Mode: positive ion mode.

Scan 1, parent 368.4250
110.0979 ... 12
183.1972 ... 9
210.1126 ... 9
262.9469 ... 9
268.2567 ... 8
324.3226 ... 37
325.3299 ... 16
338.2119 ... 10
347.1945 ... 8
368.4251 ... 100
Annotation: Best ion formula, uncertain: C25H54N+. tR 600 s.

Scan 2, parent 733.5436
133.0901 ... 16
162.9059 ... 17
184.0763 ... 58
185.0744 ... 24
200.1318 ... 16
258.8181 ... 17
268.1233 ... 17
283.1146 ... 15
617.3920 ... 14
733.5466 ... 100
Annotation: Best ion formula, uncertain: C39H78N2O8P+. A better scan would help confirm this. tR 602 s.

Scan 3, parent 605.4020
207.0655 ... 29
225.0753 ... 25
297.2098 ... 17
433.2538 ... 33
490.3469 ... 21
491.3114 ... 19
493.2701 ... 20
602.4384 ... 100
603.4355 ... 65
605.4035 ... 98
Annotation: Best ion formula, uncertain: C33H58NaO8+. Much of the strong signal is not assigned to this ion. tR 624 s.

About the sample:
Species: Mus musculus
Mass spectrometer: maXis
Study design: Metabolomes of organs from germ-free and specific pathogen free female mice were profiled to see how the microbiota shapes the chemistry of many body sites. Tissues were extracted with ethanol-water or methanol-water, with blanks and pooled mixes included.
Run details: sex: female; genotype: germ free; method: extraction ethanol-water (9:1); C18 positive ESI; health: healthy; extract: ethanol-water (9:1)
Dataset: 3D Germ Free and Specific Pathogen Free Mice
